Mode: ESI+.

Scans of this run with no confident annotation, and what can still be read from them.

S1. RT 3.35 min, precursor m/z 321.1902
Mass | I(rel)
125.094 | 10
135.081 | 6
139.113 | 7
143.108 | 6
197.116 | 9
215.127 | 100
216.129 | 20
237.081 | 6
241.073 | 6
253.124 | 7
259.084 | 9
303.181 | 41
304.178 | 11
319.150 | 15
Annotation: Ion C15H29O7+, likely [M+H]+ of C15H28O7; structure open. This scan alone may not settle the call. Confidence 0.92.
Chance of each structure for C15H28O7 [M+H]+: O=C(O)CCCCCCCC(=O)OCCOCCOCCO (in silico) (18%); O=C(CCCCCCCC(=O)OCCOCCO)OCCO (in silico) (3%); not listed (79%)
Peak assignments: 215.127 C11H19O4+

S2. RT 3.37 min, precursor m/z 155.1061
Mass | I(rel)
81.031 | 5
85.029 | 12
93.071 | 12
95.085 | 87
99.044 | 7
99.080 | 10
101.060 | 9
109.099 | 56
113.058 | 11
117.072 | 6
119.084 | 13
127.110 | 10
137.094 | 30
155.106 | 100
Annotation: Ion C9H15O2+, likely [M+H]+ of C9H14O2; structure open. This scan alone may not settle the call. Confidence 0.91.
Chance of each structure for C9H14O2 [M+H]+: Octahydrocoumarin, trans-(-)-, O=C1CCC2CCCCC2O1 (30%); 5-pent-1-enyloxolan-2-one, CCCC=CC1CCC(=O)O1 (16%); 5-(3-methylbut-1-enyl)oxolan-2-one, CC(C)C=CC1CCC(=O)O1 (4%); 5-(2,2-dimethylcyclopropyl)oxolan-2-one, CC1(C)CC1C1CCC(=O)O1 (3%); not listed (47%)
Peak assignments: 85.029 C4H5O2+ loss of C5H10; 95.085 C7H11+ loss of C2H4O2; 99.044 C5H7O2+ loss of C4H8; 99.080 C6H11O+ loss of C3H4O; 101.060 C5H9O2+ loss of C4H6; 113.058 C6H9O2+ loss of C3H6; 119.084 C9H11+ loss of 2 H2O; 127.110 C8H15O+ loss of CO; 155.106 C9H15O2+ (precursor)

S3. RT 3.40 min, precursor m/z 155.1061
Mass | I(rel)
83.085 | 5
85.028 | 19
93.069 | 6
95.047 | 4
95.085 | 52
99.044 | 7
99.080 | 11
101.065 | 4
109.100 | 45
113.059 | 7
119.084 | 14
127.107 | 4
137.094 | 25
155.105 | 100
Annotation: Ion C9H15O2+, likely [M+H]+ of C9H14O2; structure open. Likely class: Lactones. This scan alone may not settle the call. Confidence 0.92.
Chance of each structure for C9H14O2 [M+H]+: Octahydrocoumarin, trans-(-)-, O=C1CCC2CCCCC2O1 (30%); 5-pent-1-enyloxolan-2-one, CCCC=CC1CCC(=O)O1 (16%); 5-(3-methylbut-1-enyl)oxolan-2-one, CC(C)C=CC1CCC(=O)O1 (4%); 5-(2,2-dimethylcyclopropyl)oxolan-2-one, CC1(C)CC1C1CCC(=O)O1 (3%); not listed (47%)
Peak assignments: 83.085 C6H11+ loss of C3H4O2; 85.028 C4H5O2+ loss of C5H10; 95.085 C7H11+ loss of C2H4O2; 99.044 C5H7O2+ loss of C4H8; 99.080 C6H11O+ loss of C3H4O; 109.100 C8H13+ loss of CH2O2; 113.059 C6H9O2+ loss of C3H6; 119.084 C9H11+ loss of 2 H2O; 155.105 C9H15O2+ (precursor)

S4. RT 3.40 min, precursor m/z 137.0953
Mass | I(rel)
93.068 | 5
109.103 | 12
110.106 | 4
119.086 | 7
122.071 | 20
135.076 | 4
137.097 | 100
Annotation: Composition C9H13O+; not identified further. This scan alone may not settle the call.

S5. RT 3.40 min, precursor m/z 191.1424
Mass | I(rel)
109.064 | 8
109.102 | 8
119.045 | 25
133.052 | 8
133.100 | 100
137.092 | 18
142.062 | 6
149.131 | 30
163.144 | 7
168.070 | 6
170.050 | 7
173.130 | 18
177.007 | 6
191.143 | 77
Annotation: Ion C13H19O+, likely [M+H]+ of C13H18O; structure open. Confidence 0.79.
Chance of each structure for C13H18O [M+H]+: Megastigmatrienone, C=CC=CC1C(C)=CC(=O)CC1(C)C (6%); 4-(2,4,4-trimethylcyclohexa-1,5-dien-1-yl)but-3-en-2-one, CC(=O)C=CC1=C(C)CC(C)(C)C=C1 (6%); 4-(2,6,6-trimethylcyclohex-2-en-1-ylidene)but-3-en-2-one, CC(=O)C=C=C1C(C)=CCCC1(C)C (4%); not listed (84%)
Peak assignments: 109.064 C7H9O+ loss of C6H10; 133.100 C10H13+ loss of C3H6O; 149.131 C11H17+ loss of C2H2O; 191.143 C13H19O+ (precursor)

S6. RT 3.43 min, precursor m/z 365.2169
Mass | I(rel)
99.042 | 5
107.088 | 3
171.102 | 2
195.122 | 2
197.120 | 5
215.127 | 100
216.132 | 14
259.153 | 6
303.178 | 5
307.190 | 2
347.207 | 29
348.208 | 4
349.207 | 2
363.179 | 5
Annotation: Ion formula probably C17H33O8+. Another ion of the same compound would help confirm this. Confidence 0.56.
Peak assignments: 215.127 C11H19O4+; 259.153 C13H23O5+; 303.178 C15H27O6+ loss of C2H6O2; 347.207 C17H31O7+ loss of H2O

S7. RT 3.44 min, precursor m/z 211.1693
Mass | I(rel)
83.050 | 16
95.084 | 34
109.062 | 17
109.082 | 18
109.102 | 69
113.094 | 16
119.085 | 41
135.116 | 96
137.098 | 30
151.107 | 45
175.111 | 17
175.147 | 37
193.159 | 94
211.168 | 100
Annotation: Composition C13H23O2+; not identified further. This scan alone may not settle the call.

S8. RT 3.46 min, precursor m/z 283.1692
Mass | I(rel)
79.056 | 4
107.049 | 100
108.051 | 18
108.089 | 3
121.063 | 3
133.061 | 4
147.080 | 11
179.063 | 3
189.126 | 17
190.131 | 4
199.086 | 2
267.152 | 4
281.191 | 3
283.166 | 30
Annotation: Ion C19H23O2+, likely [M+H]+ of C19H22O2; structure open. This scan alone may not settle the call. Confidence 0.73.
Peak assignments: 107.049 C7H7O+; 147.080 C10H11O+; 189.126 C13H17O+ loss of C6H6O; 283.166 C19H23O2+ (precursor)

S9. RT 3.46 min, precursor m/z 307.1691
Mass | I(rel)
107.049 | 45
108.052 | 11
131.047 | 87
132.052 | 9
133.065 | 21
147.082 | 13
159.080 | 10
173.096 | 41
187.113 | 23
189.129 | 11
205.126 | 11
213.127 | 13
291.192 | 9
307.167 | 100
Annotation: Composition C21H23O2+; not identified further. Possibly formed in the source.

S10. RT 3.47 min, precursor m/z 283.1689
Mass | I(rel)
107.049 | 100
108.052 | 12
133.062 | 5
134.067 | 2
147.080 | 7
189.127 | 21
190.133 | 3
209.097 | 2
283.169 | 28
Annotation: Composition C19H23O2+; not identified further. This scan alone may not settle the call. Confidence 0.92.
Peak assignments: 107.049 C7H7O+; 147.080 C10H11O+; 189.127 C13H17O+ loss of C6H6O; 283.169 C19H23O2+ (precursor)

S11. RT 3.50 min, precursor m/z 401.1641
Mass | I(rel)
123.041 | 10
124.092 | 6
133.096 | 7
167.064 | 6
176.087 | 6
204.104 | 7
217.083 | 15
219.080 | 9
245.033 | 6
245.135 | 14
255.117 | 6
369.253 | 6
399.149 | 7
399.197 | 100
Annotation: By mass alone: 133.096 C5H13N2O2+. No confident formula. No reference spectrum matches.

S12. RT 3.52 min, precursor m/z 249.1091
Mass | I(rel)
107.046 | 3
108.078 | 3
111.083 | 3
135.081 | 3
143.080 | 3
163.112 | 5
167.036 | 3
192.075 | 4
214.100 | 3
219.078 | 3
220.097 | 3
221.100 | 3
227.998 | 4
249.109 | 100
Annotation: Ion formula probably C12H18NaO4+. This scan alone may not settle the call.

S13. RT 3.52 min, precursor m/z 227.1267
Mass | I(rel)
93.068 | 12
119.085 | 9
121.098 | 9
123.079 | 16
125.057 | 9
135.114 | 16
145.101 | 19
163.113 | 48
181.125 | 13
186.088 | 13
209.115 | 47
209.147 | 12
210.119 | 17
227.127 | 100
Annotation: Composition C12H19O4+; not identified further. This scan alone may not settle the call.

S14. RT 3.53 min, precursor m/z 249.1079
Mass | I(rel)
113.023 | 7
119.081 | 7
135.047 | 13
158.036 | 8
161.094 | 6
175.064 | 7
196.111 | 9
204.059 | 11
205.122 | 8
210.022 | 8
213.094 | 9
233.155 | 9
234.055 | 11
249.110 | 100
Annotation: Ion formula probably C12H18NaO4+. This scan alone may not settle the call.

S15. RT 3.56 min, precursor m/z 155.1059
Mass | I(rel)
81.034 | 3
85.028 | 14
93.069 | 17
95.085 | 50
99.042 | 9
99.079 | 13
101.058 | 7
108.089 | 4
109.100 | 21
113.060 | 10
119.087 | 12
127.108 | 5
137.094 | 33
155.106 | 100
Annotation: Ion C9H15O2+, likely [M+H]+ of C9H14O2; structure open. This scan alone may not settle the call. Confidence 0.89.
Chance of each structure for C9H14O2 [M+H]+: 5-pent-1-enyloxolan-2-one, CCCC=CC1CCC(=O)O1 (14%); 5-(3-methylbut-1-enyl)oxolan-2-one, CC(C)C=CC1CCC(=O)O1 (3%); not listed (83%)
Peak assignments: 81.034 C5H5O+ loss of C4H10O; 85.028 C4H5O2+ loss of C5H10; 93.069 C7H9+ loss of C2H6O2; 95.085 C7H11+ loss of C2H4O2; 109.100 C8H13+ loss of CH2O2; 113.060 C6H9O2+ loss of C3H6; 155.106 C9H15O2+ (precursor)

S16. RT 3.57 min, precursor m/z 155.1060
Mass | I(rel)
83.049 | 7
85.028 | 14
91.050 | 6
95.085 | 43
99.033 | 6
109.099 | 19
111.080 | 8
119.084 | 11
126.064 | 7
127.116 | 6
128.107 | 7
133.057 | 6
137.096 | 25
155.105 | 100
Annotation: Composition C9H15O2+; not identified further. This scan alone may not settle the call. Confidence 0.98.
Chance of each structure for C9H14O2 [M+H]+: 4-Oxo-2-nonenal, CCCCCC(=O)C=CC=O (13%); not listed (87%)
Peak assignments: 83.049 C5H7O+ loss of C4H8O; 85.028 C4H5O2+ loss of C5H10; 95.085 C7H11+ loss of C2H4O2; 111.080 C7H11O+ loss of C2H4O; 137.096 C9H13O+ loss of H2O; 155.105 C9H15O2+ (precursor)

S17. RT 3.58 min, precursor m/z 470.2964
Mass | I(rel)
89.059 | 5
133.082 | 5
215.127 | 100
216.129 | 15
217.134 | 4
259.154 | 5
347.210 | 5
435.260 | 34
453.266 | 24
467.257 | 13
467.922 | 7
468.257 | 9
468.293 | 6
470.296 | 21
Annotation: Ion C21H44NO10+, likely [M+NH4]+ of C21H40O10; structure open. This scan alone may not settle the call. Confidence 0.83.
Chance of each structure for C21H40O10 [M+NH4]+: O=C(O)CCCCCCCC(=O)OCCOCCOCCOCCOCCOCCO (in silico) (14%); not listed (86%)
Peak assignments: 89.059 C4H9O2+; 215.127 C11H19O4+; 453.266 C21H41O10+ loss of NH3; 470.296 C21H44NO10+ (precursor)

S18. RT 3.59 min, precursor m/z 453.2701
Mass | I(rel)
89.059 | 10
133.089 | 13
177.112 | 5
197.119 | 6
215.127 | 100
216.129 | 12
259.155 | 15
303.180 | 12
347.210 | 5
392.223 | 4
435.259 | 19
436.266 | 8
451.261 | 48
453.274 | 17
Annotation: Ion C21H41O10+, likely [M+H]+ of C21H40O10; structure open. This scan alone may not settle the call. Confidence 0.74.
Chance of each structure for C21H40O10 [M+H]+: O=C(O)CCCCCCCC(=O)OCCOCCOCCOCCOCCOCCO (in silico) (15%); not listed (85%)
Peak assignments: 89.059 C4H9O2+; 177.112 C8H17O4+; 215.127 C11H19O4+; 303.180 C15H27O6+

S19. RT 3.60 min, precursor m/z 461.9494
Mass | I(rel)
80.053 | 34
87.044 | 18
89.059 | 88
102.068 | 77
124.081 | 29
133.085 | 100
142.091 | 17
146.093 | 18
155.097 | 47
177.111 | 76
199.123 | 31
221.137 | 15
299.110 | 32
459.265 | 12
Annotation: By mass alone: 133.085 C6H13O3+, 89.059 C4H9O2+, 87.044 C4H7O2+. No confident formula. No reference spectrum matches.

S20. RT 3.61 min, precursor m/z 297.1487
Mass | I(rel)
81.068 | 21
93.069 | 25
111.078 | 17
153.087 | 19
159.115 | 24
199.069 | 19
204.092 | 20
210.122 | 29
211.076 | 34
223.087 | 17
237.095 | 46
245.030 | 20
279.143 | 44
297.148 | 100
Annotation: Ion formula probably C19H21O3+. Some main peaks are unassigned, so the spectrum may be mixed.

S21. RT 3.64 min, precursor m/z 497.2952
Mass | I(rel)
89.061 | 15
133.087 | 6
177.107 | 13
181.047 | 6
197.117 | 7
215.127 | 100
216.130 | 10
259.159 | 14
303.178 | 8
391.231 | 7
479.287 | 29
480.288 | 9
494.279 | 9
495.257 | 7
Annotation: Ion C23H45O11+, likely [M+H]+ of C23H44O11; structure open. This scan alone may not settle the call. Confidence 0.80.
Chance of each structure for C23H44O11 [M+H]+: O=C(CCCCCCCC(=O)OCCOCCOCCOCCO)OCCOCCOCCO (in silico) (6%); O=C(O)CCCCCCCC(=O)OCCOCCOCCOCCOCCOCCOCCO (in silico) (4%); not listed (90%)
Peak assignments: 197.117 C11H17O3+; 215.127 C11H19O4+; 303.178 C15H27O6+; 391.231 C19H35O8+

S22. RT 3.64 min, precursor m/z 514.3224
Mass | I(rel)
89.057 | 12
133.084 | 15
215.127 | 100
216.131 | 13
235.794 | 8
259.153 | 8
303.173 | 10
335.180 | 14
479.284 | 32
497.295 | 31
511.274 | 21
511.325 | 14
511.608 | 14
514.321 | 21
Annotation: Losses from the precursor: NH3 to 497.295, H2O + NH3 to 479.284. No confident formula. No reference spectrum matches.

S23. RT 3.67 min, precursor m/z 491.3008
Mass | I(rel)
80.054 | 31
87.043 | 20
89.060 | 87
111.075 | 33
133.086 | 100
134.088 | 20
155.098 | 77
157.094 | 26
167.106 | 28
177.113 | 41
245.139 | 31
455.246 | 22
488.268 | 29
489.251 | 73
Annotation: Ion formula probably C28H43O7+. This scan alone may not settle the call. Some main peaks are unassigned, so the spectrum may be mixed.

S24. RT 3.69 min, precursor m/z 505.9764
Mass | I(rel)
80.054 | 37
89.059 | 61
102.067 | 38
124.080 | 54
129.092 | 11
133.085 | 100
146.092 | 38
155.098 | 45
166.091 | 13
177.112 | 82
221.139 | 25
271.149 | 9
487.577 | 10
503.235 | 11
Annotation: By mass alone: 133.085 C6H13O3+, 89.059 C4H9O2+. No confident formula. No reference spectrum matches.

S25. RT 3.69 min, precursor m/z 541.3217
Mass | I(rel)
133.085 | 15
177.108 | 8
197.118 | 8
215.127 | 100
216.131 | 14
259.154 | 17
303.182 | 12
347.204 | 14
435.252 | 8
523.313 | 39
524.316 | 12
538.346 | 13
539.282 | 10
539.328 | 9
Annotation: Ion formula probably C25H49O12+. This scan alone may not settle the call. Confidence 0.69.
Chance of each structure for C25H48O12 [M+H]+: O=C(O)CCCCCCCC(=O)OCCOCCOCCOCCOCCOCCOCCOCCO (in silico) (11%); not listed (89%)
Peak assignments: 133.085 C6H13O3+; 215.127 C11H19O4+; 347.204 C17H31O7+

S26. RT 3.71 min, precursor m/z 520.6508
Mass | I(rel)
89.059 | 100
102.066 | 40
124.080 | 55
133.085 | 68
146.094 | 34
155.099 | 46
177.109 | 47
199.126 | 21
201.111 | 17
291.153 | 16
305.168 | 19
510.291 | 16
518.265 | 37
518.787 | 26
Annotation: By mass alone: 89.059 C4H9O2+. No confident formula. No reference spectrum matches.

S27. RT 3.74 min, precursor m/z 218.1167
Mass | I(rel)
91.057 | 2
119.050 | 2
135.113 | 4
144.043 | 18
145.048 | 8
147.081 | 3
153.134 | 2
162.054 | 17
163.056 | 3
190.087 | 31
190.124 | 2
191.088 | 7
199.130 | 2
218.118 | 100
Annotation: Ion formula probably C13H16NO2+. This scan alone may not settle the call.

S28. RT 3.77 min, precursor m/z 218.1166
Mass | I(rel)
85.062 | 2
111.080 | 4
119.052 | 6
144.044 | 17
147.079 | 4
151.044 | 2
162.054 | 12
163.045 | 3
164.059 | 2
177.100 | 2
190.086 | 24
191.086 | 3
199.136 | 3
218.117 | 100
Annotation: Ion C13H16NO2+, likely [M+H]+ of C13H15NO2; structure open. Confidence 0.77.
Peak assignments: 111.080 C7H11O+; 144.044 C9H6NO+ loss of C4H10O; 147.079 C10H11O+ loss of C3H5NO; 162.054 C9H8NO2+ loss of C4H8; 190.086 C11H12NO2+ loss of C2H4; 218.117 C13H16NO2+ (precursor)

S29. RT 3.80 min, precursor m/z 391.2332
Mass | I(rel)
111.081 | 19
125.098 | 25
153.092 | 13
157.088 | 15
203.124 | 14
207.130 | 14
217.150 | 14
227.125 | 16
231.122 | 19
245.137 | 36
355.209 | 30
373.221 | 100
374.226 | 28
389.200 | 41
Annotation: Ion formula probably C19H35O8+. This scan alone may not settle the call. Confidence 0.74.
Chance of each structure for C19H34O8 [M+H]+: CCC(CC(C)C(=O)OCC(O)COC(=O)CCCCCCO)C(=O)OC (13%); not listed (87%)
Peak assignments: 231.122 C11H19O5+; 245.137 C12H21O5+; 355.209 C19H31O6+ loss of 2 H2O; 373.221 C19H33O7+ loss of H2O
